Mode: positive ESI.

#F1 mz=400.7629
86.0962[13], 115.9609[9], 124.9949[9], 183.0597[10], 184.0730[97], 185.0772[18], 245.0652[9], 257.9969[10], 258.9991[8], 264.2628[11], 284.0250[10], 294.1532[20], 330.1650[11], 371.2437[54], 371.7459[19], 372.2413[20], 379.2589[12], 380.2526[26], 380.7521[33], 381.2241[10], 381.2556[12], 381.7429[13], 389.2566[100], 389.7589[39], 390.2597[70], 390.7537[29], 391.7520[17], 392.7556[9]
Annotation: Not annotated. It comes off at 13.2 min.

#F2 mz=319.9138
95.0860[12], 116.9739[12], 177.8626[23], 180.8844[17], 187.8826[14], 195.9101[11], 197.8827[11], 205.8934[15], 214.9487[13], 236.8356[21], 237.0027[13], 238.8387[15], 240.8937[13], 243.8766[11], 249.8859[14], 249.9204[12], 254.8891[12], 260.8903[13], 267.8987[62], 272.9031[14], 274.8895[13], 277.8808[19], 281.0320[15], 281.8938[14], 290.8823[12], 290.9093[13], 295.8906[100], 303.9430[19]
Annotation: No annotation. It comes off at 14.0 min.

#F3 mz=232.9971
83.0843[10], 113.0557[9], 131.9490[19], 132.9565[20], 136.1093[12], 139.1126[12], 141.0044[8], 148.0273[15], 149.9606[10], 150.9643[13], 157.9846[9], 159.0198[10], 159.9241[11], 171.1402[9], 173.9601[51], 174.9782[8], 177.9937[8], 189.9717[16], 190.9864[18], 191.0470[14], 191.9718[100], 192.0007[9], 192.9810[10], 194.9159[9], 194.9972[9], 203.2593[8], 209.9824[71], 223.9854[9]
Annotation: Neutral losses: C2H2O to 190.9864. It comes off at 14.8 min.

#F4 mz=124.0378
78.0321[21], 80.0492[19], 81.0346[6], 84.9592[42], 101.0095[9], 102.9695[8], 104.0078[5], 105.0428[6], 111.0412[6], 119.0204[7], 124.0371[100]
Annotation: Neutral losses: CH2O2 to 78.0321. It comes off at 15.0 min.

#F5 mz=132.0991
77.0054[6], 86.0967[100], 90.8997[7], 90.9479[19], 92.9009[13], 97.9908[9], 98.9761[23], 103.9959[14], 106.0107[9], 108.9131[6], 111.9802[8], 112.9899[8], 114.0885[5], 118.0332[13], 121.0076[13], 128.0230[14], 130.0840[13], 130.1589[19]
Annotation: No annotation. It comes off at 15.0 min.

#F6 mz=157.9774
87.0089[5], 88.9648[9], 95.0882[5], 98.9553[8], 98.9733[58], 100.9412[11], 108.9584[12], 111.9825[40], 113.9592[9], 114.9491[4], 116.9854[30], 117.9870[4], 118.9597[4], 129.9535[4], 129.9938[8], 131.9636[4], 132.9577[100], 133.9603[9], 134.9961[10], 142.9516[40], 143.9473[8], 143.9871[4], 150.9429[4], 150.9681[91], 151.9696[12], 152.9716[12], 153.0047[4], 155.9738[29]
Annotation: Reads as inorganic or metal-containing ion. It comes off at 15.0 min.

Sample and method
Sample origin: Mus musculus
MS platform: maXis
Sample metadata: health: autism spectrum disorder model
Study: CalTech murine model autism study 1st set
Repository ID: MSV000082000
